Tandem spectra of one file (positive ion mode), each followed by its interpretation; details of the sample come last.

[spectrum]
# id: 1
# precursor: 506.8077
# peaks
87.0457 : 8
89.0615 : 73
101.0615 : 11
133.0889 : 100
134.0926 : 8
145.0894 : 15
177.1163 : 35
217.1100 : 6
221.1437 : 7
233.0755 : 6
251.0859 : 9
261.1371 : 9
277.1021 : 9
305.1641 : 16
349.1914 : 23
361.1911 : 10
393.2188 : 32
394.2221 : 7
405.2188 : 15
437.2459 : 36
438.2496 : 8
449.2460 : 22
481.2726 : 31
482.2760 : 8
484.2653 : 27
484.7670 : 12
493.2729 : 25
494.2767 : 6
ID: Low-mass fragments fit 89.0615 C4H9O2+, 87.0457 C4H7O2+. Possible markers: 89.0615 (polyethylene glycol unit). Retention time: 223 s.

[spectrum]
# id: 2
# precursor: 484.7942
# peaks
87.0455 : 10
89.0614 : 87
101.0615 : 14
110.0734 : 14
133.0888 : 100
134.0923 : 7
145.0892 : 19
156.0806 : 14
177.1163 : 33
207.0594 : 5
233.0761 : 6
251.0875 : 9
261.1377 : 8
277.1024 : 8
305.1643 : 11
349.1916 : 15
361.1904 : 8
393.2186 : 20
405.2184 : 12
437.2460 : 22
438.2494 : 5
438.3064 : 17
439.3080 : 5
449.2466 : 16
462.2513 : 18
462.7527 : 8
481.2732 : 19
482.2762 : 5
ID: Low-mass fragments fit 89.0614 C4H9O2+, 87.0455 C4H7O2+. Possible markers: 89.0614 (polyethylene glycol unit). Retention time: 221 s.

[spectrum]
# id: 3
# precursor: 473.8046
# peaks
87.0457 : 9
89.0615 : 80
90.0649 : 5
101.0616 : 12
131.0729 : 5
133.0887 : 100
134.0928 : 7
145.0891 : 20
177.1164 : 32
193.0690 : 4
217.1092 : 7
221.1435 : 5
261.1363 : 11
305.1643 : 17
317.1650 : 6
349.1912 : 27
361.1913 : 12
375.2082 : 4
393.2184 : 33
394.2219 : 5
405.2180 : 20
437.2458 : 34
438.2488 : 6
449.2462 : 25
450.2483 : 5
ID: Low-mass fragments fit 89.0615 C4H9O2+, 87.0457 C4H7O2+. Possible markers: 89.0615 (polyethylene glycol unit). Retention time: 220 s.

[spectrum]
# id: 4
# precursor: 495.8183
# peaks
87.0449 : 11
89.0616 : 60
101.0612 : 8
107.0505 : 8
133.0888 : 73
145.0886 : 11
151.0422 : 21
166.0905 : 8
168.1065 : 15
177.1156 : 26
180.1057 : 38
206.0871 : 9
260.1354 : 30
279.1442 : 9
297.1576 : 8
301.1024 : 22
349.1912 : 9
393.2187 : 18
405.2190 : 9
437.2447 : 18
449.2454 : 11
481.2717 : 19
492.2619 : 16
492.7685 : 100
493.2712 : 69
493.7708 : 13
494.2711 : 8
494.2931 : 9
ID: Low-mass fragments fit 89.0616 C4H9O2+, 87.0449 C4H7O2+. Possible markers: 89.0616 (polyethylene glycol unit). Retention time: 225 s.

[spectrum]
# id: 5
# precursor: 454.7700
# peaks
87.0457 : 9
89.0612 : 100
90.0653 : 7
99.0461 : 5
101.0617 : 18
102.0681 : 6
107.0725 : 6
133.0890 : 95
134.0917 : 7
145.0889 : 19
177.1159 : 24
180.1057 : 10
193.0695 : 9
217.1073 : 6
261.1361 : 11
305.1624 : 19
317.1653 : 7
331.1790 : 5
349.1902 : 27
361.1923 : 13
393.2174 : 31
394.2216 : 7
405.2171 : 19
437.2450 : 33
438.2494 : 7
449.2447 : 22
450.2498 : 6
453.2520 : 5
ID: Low-mass fragments fit 89.0612 C4H9O2+, 87.0457 C4H7O2+. Possible markers: 89.0612 (polyethylene glycol unit). Retention time: 219 s.

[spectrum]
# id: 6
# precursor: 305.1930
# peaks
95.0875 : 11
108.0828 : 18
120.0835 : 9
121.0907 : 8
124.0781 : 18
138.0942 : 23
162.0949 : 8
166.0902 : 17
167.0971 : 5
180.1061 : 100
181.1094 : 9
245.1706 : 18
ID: Low-mass fragments fit 95.0875 C7H11+. Retention time: 222 s.

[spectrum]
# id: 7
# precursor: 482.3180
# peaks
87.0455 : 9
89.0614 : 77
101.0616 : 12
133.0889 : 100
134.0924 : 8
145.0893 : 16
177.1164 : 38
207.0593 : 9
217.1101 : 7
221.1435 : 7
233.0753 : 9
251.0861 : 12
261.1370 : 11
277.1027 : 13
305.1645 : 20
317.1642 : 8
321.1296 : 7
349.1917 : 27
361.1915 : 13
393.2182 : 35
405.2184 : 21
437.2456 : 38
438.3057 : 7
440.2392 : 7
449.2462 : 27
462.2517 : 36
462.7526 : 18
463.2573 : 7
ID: Low-mass fragments fit 89.0614 C4H9O2+, 87.0455 C4H7O2+. Possible markers: 89.0614 (polyethylene glycol unit). Retention time: 220 s.

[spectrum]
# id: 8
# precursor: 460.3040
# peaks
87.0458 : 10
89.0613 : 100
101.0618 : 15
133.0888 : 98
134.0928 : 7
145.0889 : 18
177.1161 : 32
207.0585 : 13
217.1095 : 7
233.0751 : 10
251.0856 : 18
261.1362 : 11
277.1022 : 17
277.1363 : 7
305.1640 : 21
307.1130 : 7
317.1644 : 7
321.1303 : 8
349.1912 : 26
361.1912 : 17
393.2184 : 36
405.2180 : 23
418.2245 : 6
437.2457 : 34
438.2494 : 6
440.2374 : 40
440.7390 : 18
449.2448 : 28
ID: Low-mass fragments fit 89.0613 C4H9O2+, 87.0458 C4H7O2+. Possible markers: 89.0613 (polyethylene glycol unit). Retention time: 218 s.

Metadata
Organism: Homo sapiens
MS platform: impact
Study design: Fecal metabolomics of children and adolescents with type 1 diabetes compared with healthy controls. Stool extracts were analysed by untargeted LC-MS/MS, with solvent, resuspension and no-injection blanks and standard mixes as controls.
Clinical group: type 1 diabetes
Extract: methanol-water (1:1)
Material: feces
Method: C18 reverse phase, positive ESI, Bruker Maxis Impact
Title: SEED Grants - - Fecal
Keywords: GNPS, SEED Grants, Metabolomics, Fecal
MassIVE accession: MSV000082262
